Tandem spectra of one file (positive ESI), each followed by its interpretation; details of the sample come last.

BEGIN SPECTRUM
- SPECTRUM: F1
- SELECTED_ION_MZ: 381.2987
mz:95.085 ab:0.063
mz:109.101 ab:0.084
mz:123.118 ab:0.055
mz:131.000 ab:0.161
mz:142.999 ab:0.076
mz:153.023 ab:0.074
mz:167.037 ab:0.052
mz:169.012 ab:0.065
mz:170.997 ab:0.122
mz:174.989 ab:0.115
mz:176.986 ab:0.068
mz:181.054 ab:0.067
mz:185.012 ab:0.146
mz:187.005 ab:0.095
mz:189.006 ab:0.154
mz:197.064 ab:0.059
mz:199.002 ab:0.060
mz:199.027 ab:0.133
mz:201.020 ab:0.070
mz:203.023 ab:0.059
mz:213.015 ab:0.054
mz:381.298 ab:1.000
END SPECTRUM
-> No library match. Formula: undetermined. By mass alone: 109.101 C8H13+, 95.085 C7H11+. Observed at 549 s.

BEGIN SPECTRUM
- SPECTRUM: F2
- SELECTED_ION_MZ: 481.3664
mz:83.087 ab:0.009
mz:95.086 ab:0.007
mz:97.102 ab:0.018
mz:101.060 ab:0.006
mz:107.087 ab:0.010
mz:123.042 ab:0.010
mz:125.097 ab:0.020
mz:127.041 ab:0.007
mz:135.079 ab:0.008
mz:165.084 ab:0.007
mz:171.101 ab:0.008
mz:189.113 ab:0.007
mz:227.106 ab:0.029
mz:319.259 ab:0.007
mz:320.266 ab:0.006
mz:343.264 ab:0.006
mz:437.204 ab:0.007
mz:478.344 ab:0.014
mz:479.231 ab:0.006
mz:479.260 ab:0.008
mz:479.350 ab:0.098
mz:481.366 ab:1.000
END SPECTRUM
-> Ion formula probably C30H50NaO3+. Another ion of the same compound would help confirm this. Observed at 549 s.

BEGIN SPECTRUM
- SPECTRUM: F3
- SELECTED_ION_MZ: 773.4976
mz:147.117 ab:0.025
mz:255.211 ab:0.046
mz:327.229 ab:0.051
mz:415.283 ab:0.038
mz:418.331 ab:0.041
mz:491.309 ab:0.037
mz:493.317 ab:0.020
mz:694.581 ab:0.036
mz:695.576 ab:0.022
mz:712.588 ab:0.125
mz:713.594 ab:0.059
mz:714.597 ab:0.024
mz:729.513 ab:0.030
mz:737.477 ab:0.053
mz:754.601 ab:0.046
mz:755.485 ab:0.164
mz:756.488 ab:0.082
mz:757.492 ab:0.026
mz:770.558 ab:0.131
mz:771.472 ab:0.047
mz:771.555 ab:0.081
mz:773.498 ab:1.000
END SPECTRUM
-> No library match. Formula: undetermined. Mass differences fit H2O to 755.485, 2 H2O to 737.477. By mass alone: 147.117 C11H15+. Observed at 550 s.

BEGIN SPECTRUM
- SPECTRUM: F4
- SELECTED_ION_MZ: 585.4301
mz:107.086 ab:0.153 "C8H11+"
mz:109.101 ab:1.000 "C8H13+"
mz:119.086 ab:0.268 "C9H11+"
mz:121.101 ab:0.124 "C9H13+"
mz:133.101 ab:0.224 "C10H13+"
mz:135.118 ab:0.118
mz:145.101 ab:0.252 "C11H13+"
mz:147.118 ab:0.108 "C11H15+"
mz:157.101 ab:0.197 "C12H13+"
mz:159.117 ab:0.170 "C12H15+"
mz:169.102 ab:0.108 "C13H13+"
mz:171.117 ab:0.129 "C13H15+"
mz:173.132 ab:0.145 "C13H17+"
mz:175.148 ab:0.184 "C13H19+"
mz:183.117 ab:0.130 "C14H15+"
mz:185.132 ab:0.126
mz:197.133 ab:0.156 "C15H17+"
mz:201.163 ab:0.116 "C15H21+"
mz:209.133 ab:0.114 "C16H17+"
mz:211.149 ab:0.105 "C16H19+"
mz:221.155 ab:0.263 "C14H21O2+"
mz:223.148 ab:0.092 "C17H19+"
END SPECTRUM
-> Likely formula C40H56O3 ([M+H]+, ion C40H57O3+). Class: Prenol lipids. Estimated probability 0.81. Observed at 550 s.
Ranked candidates for C40H56O3 [M+H]+: Antheraxanthin, CC(C=CC=C(C)C=CC1=C(C)CC(O)CC1(C)C)=CC=CC=C(C)C=CC=C(C)C=CC12OC1(C)CC(O)CC2(C)C: 0.24; capsanthin, CC(C=CC=C(C)C=CC(=O)C1(C)CC(O)CC1(C)C)=CC=CC=C(C)C=CC=C(C)C=CC1=C(C)CC(O)CC1(C)C: 0.21; CC(=O)CCCC(C)(C)C(=O)C=CC(C)=CC=CC(C)=CC=CC=C(C)C=CC=C(C)C=CC12OC1(C)CCCC2(C)C: 0.04; not listed: 0.51

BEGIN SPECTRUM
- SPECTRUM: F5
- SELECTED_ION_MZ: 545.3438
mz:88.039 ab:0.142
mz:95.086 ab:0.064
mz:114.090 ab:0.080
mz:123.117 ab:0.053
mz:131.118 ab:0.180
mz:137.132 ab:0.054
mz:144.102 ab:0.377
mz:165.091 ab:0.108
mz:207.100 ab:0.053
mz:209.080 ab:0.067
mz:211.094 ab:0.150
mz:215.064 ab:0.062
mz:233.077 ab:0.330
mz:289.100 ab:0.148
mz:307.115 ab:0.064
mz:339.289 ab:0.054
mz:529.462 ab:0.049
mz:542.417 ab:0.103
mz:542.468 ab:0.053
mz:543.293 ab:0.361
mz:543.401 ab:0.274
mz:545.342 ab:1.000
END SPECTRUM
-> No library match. Formula: undetermined. By mass alone: 137.132 C10H17+, 123.117 C9H15+, 95.086 C7H11+, 88.039 C3H6NO2+. Observed at 551 s.

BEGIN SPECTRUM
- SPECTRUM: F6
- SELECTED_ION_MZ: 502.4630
mz:81.070 ab:0.070 "C6H9+"
mz:83.086 ab:0.056 "C6H11+"
mz:86.097 ab:0.101 "C5H12N+"
mz:95.085 ab:0.141 "C7H11+"
mz:109.102 ab:0.132 "C8H13+"
mz:121.102 ab:0.089 "C9H13+"
mz:123.117 ab:0.068 "C9H15+"
mz:132.102 ab:0.275 "C6H14NO2+"
mz:135.117 ab:0.116 "C10H15+"
mz:137.132 ab:0.052 "C10H17+"
mz:149.133 ab:0.214 "C11H17+"
mz:163.148 ab:0.144 "C12H19+"
mz:177.165 ab:0.067 "C13H21+"
mz:191.182 ab:0.049
mz:193.195 ab:0.049 "C14H25+"
mz:203.179 ab:0.078 "C15H23+"
mz:217.196 ab:0.052 "C16H25+"
mz:371.368 ab:0.221 "C27H47+"
mz:372.372 ab:0.064
mz:499.373 ab:0.071
mz:500.372 ab:0.047
mz:502.464 ab:1.000 "C33H60NO2+ (precursor)"
END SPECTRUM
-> Likely CC(C)CCCC(C)C1CCC2C3CCC4CC(NC(CC(C)C)C(=O)O)CCC4(C)C3CCC12C or a close isomer (C33H59NO2, [M+H]+). Class: Steroids and steroid derivatives. Estimated probability 0.78. Observed at 553 s.

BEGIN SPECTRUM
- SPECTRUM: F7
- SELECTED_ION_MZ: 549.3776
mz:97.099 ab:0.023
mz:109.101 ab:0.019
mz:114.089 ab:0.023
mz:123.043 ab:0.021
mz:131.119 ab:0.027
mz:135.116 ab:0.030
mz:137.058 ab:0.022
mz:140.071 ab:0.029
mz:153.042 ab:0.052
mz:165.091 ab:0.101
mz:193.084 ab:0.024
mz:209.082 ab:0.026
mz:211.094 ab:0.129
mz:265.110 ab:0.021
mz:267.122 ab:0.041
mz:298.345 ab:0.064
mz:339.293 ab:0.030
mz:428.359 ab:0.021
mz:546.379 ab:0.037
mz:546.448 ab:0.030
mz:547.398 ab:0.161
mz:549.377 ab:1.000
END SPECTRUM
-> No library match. Formula: undetermined. By mass alone: 140.071 C7H10NO2+, 131.119 C6H15N2O+, 109.101 C8H13+. Observed at 553 s.

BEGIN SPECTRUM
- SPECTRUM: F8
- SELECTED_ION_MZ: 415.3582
mz:95.086 ab:0.023
mz:97.102 ab:0.021
mz:123.080 ab:0.045 "C8H11O+"
mz:151.076 ab:1.000 "C9H11O2+"
mz:152.078 ab:0.082
mz:159.117 ab:0.024
mz:161.134 ab:0.087
mz:165.092 ab:0.026
mz:177.091 ab:0.063 "C11H13O2+"
mz:191.107 ab:0.221 "C12H15O2+"
mz:192.110 ab:0.024
mz:205.121 ab:0.053
mz:255.212 ab:0.065 "C19H27+"
mz:273.222 ab:0.102 "C19H29O+"
END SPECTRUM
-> Ion formula probably C28H47O2+. Class: Prenol lipids. Estimated probability 0.87. Observed at 554 s.
Ranked candidates for C28H46O2 [M+H]+: CC(C)=CCCC(C)CCCC(C)CCCC1(C)CCc2cc(O)c(C)c(C)c2O1: 0.24; CC(C)=CCCC(C)CCCC(C)CCCC1(C)CCc2c(C)c(O)cc(C)c2O1: 0.13; not listed: 0.63

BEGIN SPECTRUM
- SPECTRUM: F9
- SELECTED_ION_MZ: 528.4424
mz:119.087 ab:0.014
mz:123.042 ab:0.026
mz:137.058 ab:0.014
mz:144.065 ab:0.014
mz:161.133 ab:0.015
mz:177.084 ab:0.016
mz:195.099 ab:0.031
mz:201.165 ab:0.017
mz:223.097 ab:0.029
mz:251.124 ab:0.019
mz:255.120 ab:0.015
mz:295.113 ab:0.014
mz:339.290 ab:0.016
mz:391.221 ab:0.063
mz:413.202 ab:0.076
mz:482.437 ab:0.610 "C33H56NO+ (CH2O2 lost)"
mz:483.439 ab:0.228
mz:484.446 ab:0.054
mz:509.376 ab:0.020
mz:525.375 ab:0.017
mz:526.448 ab:0.020
mz:528.443 ab:1.000 "C34H58NO3+ (precursor)"
END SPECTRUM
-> Ion formula probably C34H58NO3+. Estimated probability 0.56. Observed at 558 s.

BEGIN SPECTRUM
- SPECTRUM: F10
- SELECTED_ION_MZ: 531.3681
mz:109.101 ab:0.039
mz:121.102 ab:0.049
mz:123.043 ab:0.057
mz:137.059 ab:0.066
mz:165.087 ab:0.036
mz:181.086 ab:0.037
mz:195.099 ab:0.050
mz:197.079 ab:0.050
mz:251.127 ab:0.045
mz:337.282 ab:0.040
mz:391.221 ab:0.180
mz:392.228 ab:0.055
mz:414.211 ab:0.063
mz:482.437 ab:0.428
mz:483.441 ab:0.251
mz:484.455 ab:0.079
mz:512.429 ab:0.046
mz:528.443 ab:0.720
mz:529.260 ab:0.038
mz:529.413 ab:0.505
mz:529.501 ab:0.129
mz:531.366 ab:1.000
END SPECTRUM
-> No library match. Formula: undetermined. By mass alone: 121.102 C9H13+, 109.101 C8H13+. Observed at 561 s.

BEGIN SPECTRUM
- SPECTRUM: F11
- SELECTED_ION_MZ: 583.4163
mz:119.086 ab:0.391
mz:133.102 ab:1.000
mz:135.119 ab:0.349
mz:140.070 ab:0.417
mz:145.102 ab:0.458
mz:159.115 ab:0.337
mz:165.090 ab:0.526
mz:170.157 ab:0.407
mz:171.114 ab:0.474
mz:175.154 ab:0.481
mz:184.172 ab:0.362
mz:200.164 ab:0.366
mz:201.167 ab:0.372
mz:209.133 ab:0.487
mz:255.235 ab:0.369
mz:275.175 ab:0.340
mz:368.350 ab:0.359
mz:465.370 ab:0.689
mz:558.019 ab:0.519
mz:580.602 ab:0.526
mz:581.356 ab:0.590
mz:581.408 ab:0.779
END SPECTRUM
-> Ion formula probably C40H55O3+. Observed at 563 s.

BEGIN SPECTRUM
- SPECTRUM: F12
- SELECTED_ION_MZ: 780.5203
mz:155.011 ab:0.119 "C3H8O5P+"
mz:181.082 ab:0.059
mz:198.054 ab:0.061
mz:216.062 ab:0.069
mz:237.111 ab:0.039
mz:282.280 ab:0.056 "C18H36NO+"
mz:299.261 ab:0.060
mz:313.277 ab:1.000 "C22H35N+•"
mz:314.279 ab:0.190
mz:341.154 ab:0.040 "C24H21O2+"
mz:357.278 ab:0.051 "C24H37O2+"
mz:370.320 ab:0.052
mz:393.241 ab:0.056 "C19H38O6P+"
mz:436.279 ab:0.141
mz:454.293 ab:0.299 "C21H45NO7P+"
mz:455.297 ab:0.109
mz:465.370 ab:0.047 "C25H54O5P+"
mz:585.411 ab:0.046 "C29H62O9P+"
mz:732.519 ab:0.070
mz:777.514 ab:0.085
mz:777.548 ab:0.102
mz:778.477 ab:0.063
END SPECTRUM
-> A weak lead: PE 38:6;O, C43H74NO9P, [M+H]+. Estimated probability 0.61. Observed at 564 s.

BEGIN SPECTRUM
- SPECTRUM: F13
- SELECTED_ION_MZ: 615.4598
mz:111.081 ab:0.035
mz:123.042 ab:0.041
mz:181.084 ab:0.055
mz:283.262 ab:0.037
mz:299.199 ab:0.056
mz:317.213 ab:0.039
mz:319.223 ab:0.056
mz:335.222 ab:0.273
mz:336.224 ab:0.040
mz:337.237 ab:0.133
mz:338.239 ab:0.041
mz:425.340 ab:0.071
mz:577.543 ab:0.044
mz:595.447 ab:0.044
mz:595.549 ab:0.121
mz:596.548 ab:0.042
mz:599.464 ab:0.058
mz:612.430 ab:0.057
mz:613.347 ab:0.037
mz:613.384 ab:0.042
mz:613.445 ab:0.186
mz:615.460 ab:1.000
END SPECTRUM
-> Ion formula probably C36H64NaO6+. Observed at 566 s.

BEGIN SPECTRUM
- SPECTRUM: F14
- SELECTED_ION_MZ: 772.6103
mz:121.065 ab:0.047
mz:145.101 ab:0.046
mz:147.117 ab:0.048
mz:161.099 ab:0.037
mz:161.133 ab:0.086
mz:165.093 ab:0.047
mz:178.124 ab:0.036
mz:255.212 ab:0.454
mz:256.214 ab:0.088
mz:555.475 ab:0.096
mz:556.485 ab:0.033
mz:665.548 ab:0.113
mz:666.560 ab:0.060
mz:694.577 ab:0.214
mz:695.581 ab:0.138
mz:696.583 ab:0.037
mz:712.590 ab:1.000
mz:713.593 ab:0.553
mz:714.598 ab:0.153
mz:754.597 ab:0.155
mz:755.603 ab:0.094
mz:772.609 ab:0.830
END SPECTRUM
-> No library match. Formula: undetermined. Mass differences fit H2O to 754.597, C2H4O2 to 712.590. By mass alone: 161.133 C12H17+. Observed at 570 s.

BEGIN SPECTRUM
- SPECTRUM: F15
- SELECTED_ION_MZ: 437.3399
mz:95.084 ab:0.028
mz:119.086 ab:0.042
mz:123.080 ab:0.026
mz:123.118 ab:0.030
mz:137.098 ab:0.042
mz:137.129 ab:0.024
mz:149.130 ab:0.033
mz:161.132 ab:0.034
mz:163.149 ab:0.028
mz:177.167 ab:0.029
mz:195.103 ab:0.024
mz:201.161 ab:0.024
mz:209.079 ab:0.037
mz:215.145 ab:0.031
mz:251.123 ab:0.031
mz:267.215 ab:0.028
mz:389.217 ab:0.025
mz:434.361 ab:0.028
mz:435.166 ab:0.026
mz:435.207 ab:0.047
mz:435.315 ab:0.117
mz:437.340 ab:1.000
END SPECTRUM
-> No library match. Formula: undetermined. By mass alone: 161.132 C12H17+, 123.118 C9H15+, 119.086 C9H11+. Observed at 573 s.

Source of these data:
Organism or sample type: Homo sapiens
Mass spectrometer: maXis
Study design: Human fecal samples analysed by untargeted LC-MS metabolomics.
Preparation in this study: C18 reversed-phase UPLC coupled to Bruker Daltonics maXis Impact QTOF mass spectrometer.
Method: C18 reversed-phase UPLC, Bruker maXis Impact QTOF
Material: feces
Project: ONR - Human- QTOF
